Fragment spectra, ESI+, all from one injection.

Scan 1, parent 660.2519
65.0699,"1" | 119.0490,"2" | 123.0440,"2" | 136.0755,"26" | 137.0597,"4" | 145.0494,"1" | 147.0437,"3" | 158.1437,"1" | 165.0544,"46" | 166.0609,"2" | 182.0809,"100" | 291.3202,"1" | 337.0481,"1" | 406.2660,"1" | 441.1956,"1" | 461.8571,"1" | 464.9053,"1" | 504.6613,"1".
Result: Formula candidates: C29H42NO16+ 0.23. It comes off at 1.9 min.

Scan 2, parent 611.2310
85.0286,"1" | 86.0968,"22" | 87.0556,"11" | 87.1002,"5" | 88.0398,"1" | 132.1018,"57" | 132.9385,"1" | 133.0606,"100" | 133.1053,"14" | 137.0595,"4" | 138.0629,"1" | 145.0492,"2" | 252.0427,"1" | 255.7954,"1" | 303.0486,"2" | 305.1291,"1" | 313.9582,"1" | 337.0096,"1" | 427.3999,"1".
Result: By mass alone: 87.0556 C3H7N2O+, 86.0968 C5H12N+. It comes off at 1.9 min.

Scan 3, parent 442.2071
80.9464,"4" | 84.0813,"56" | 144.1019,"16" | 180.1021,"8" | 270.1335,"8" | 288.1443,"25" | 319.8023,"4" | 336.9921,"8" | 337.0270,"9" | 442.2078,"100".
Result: Formula candidates: C21H32NO9+ 0.72. If C21H32NO9+: fragments: 288.1443 C13H22NO6+, 270.1335 C13H20NO5+, 180.1021 C10H14NO2+. It comes off at 1.9 min.

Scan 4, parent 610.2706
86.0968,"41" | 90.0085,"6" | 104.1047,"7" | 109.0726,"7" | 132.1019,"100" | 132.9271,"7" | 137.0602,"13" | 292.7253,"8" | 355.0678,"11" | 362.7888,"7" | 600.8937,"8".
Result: By mass alone: 132.1019 C6H14NO2+, 86.0968 C5H12N+. It comes off at 1.9 min.

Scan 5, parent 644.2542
120.0808,"49" C8H10N+ | 159.9321,"6" | 166.0860,"100" C9H12NO2+ | 336.9208,"16" | 374.0442,"7" | 390.4523,"8" | 427.0782,"8" | 548.1625,"9" C22H30NO15+ (C7H12 lost) | 636.5204,"7".
Result: Ion formula probably C29H42NO15+. It comes off at 2.6 min.

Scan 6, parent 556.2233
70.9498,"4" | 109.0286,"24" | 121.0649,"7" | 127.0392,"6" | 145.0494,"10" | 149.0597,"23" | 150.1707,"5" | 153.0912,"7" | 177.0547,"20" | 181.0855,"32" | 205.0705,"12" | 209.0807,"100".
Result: By mass alone: 127.0392 C6H7O3+, 121.0649 C8H9O+, 109.0286 C6H5O2+. It comes off at 4.0 min.

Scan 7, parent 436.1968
85.0290,"1" | 93.0340,"7" C6H5O+ | 106.0416,"2" | 121.0646,"5" C8H9O+ | 124.0391,"1" | 125.0593,"5" C7H9O2+ | 149.0595,"20" C9H9O2+ | 151.0387,"10" C8H7O3+ | 151.0749,"1" | 153.0907,"12" C9H13O2+ | 163.0391,"2" | 167.0703,"2" | 177.0544,"33" C10H9O3+ | 181.0856,"29" C10H13O3+ | 191.0702,"1" | 195.0649,"1" | 209.0806,"100" C11H13O4+ | 250.0696,"1" | 268.0808,"1" | 369.1344,"2".
Result: Ion C22H30NO8+, likely [M+NH4]+ of C22H26O8; structure open. It comes off at 4.1 min.

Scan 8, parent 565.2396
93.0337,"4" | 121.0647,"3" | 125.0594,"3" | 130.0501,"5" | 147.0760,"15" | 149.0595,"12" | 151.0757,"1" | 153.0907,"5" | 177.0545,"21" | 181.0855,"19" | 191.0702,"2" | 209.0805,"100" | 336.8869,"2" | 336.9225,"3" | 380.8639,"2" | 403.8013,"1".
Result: Formula candidates: C27H37N2O11+ 0.19. By mass alone: 147.0760 C5H11N2O3+, 130.0501 C5H8NO3+. It comes off at 4.2 min.

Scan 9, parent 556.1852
54.0549,"2" | 82.8746,"2" | 93.0337,"5" C6H5O+ | 106.0511,"3" | 121.0646,"4" | 125.0587,"3" | 149.0595,"18" C9H9O2+ | 153.0909,"9" C9H13O2+ | 177.0542,"30" C10H9O3+ | 181.0859,"18" C10H13O3+ | 204.9911,"3" | 209.0805,"100" C11H13O4+ | 342.6649,"3" | 393.2420,"3" | 396.0019,"4".
Result: Ion formula probably C25H34NO11S+. It comes off at 4.3 min.

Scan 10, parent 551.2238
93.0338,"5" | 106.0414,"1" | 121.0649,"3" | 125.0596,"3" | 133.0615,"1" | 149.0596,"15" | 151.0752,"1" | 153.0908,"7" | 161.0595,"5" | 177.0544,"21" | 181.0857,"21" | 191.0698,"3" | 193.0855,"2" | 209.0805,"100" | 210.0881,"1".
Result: Formula candidates: C29H36NaO9+ 0.31; C26H35N2O11+ 0.25. It comes off at 4.3 min.

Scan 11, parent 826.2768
151.0389,"42" C8H7O3+ | 181.0493,"100" C9H9O4+ | 183.8177,"6" | 199.0602,"11" C9H11O5+ | 294.7819,"7" | 295.0797,"9" | 313.0928,"12" C14H17O8+ | 336.8888,"13" | 336.9230,"14" | 489.5979,"7" | 745.7627,"14".
Result: Ion formula probably C37H48NO20+. It comes off at 4.3 min.

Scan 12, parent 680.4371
85.0287,"20" C4H5O2+ | 99.0808,"31" C6H11O+ | 100.0760,"25" C5H10NO+ | 147.1166,"12" C11H15+ | 161.1326,"20" C12H17+ | 173.1323,"14" C13H17+ | 175.1473,"13" C13H19+ | 185.1321,"13" C14H17+ | 187.1477,"45" C14H19+ | 199.1478,"23" C15H19+ | 201.1638,"17" C15H21+ | 375.3041,"48" | 393.3145,"100" C28H41O+ | 404.3335,"13" | 411.3263,"20" C28H43O2+ | 422.3408,"52" C29H44NO+ | 434.3400,"11" C27H46O4+• | 440.3513,"53" C29H46NO2+ | 500.3729,"42" C31H50NO4+ (C6H12O6 lost) | 602.4059,"22" C35H56NO7+ (C2H6O3 lost) | 662.4243,"25" C37H60NO9+ (H2O lost) | 680.4364,"16" precursor.
Result: Ion formula probably C37H62NO10+. It comes off at 4.5 min.

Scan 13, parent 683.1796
65.9819,"6" | 85.0289,"7" C4H5O2+ | 193.9768,"7" | 329.0831,"10" C12H18NaO9+ | 332.0123,"7" | 377.0835,"100" C16H18NaO9+ | 389.7055,"7" | 683.1737,"43" precursor.
Result: Ion formula probably C28H36NaO18+. It comes off at 4.8 min.

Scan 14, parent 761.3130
80.0518,"2" | 92.0609,"2" | 93.0335,"3" | 121.0648,"3" | 131.8355,"2" | 149.0598,"9" C9H9O2+ | 153.0907,"5" C9H13O2+ | 161.0593,"4" C10H9O2+ | 167.0700,"68" C9H11O3+ | 177.0548,"19" C10H9O3+ | 181.0855,"14" C10H13O3+ | 191.0699,"5" C11H11O3+ | 193.0849,"3" | 209.0805,"100" C11H13O4+ | 211.0971,"3" | 265.1067,"4" | 382.3779,"2".
Result: Ion formula probably C37H49N2O15+. This ion alone may not settle the call. It comes off at 4.9 min.

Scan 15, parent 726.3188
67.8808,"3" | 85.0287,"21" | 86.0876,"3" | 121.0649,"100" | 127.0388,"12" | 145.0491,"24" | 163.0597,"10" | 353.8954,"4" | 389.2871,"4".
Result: By mass alone: 121.0649 C8H9O+, 85.0287 C4H5O2+. It comes off at 5.0 min.

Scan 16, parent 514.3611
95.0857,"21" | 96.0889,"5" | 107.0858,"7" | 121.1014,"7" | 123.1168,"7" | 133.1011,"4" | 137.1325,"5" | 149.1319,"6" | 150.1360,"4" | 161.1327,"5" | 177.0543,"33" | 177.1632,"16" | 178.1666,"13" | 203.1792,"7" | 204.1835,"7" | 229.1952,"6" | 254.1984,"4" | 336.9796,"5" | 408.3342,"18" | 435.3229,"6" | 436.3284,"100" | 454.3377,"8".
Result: Ion formula probably C32H49O5+. What was isolated is the M+1 isotope of that ion. It comes off at 5.1 min.

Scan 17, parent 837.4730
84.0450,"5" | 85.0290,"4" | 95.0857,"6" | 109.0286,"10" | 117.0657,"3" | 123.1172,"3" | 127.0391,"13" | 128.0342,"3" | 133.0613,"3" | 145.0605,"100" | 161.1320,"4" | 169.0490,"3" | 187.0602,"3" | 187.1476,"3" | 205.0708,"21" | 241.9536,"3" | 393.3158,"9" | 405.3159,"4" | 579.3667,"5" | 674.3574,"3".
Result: By mass alone: 145.0605 C5H9N2O3+, 127.0391 C6H7O3+, 109.0286 C6H5O2+, 95.0857 C7H11+. It comes off at 5.2 min.

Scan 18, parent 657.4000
69.0342,"6" C4H5O+ | 81.0340,"6" C5H5O+ | 81.0702,"6" C6H9+ | 85.0288,"9" C4H5O2+ | 95.0859,"11" C7H11+ | 109.0284,"16" C6H5O2+ | 109.1013,"7" C8H13+ | 127.0390,"21" C6H7O3+ | 149.1322,"6" C11H17+ | 159.1165,"6" C12H15+ | 161.1323,"12" C12H17+ | 185.1326,"7" C14H17+ | 187.0600,"24" C8H11O5+ | 187.1479,"11" C14H19+ | 213.1637,"9" C16H21+ | 215.1797,"9" C16H23+ | 221.1533,"14" C14H21O2+ | 229.1941,"16" C17H25+ | 253.1946,"7" C19H25+ | 435.3252,"100" C30H43O2+ | 453.3370,"12" C30H45O3+ | 657.3953,"8" precursor.
Result: Ion formula probably C38H57O9+. It comes off at 5.2 min.

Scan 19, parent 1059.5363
85.0290,"10" C4H5O2+ | 95.0862,"8" C7H11+ | 109.0289,"13" C6H5O2+ | 123.1173,"6" C9H15+ | 127.0393,"15" C6H7O3+ | 145.0497,"8" C6H9O4+ | 159.1185,"5" | 161.1332,"5" C12H17+ | 169.0493,"7" C8H9O4+ | 177.1641,"7" C13H21+ | 187.0604,"15" C8H11O5+ | 187.1480,"4" C14H19+ | 205.0701,"38" C8H13O6+ | 221.1535,"5" C14H21O2+ | 229.1938,"8" | 253.1948,"5" C19H25+ | 339.2327,"8" C23H31O2+ | 389.3190,"4" C29H41+ | 407.3307,"9" C29H43O+ | 417.3143,"4" C30H41O+ | 435.3254,"100" C30H43O2+ | 453.3355,"25" C30H45O3+.
Result: Ion formula probably C52H83O22+. It comes off at 5.2 min.

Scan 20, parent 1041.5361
84.0449,"3" | 86.0240,"3" | 103.0394,"4" | 109.0286,"22" C6H5O2+ | 117.0659,"7" | 127.0388,"23" C6H7O3+ | 128.0343,"6" | 133.0608,"4" | 145.0605,"100" | 169.0489,"16" C8H9O4+ | 187.0598,"17" C8H11O5+ | 229.0705,"11" C10H13O6+ | 247.0804,"34" C10H15O7+ | 375.3043,"6" C28H39+ | 393.3146,"9" C28H41O+ | 405.3153,"6" C29H41O+ | 409.1332,"8" C16H25O12+ | 537.3661,"3" | 555.3798,"4" | 597.3895,"4" | 615.3989,"4" | 1041.5221,"4".
Result: Ion formula probably C56H81O18+. This ion alone may not settle the call. It comes off at 5.2 min.

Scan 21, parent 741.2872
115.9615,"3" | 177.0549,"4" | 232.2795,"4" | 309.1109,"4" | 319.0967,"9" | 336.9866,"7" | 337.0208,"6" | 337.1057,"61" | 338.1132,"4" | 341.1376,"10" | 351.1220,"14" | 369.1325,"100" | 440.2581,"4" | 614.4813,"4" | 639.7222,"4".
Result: Formula candidates: C37H45N2O14+ 0.09. It comes off at 5.3 min.

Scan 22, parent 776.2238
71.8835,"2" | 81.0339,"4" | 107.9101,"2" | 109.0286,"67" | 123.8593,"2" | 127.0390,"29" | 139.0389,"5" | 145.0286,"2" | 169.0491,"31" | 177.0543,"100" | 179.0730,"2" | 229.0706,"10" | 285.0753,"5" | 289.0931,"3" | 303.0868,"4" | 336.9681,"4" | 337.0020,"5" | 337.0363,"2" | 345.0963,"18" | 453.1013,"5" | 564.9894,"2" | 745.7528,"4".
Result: By mass alone: 127.0390 C6H7O3+, 109.0286 C6H5O2+. It comes off at 5.5 min.

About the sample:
Source: Hechtia texensis
Mass spectrometer: Orbitrap Fusion
Setting: botanical garden, adult live plants
Material: stem
Title: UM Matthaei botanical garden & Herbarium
Keywords: Plant peptides
MassIVE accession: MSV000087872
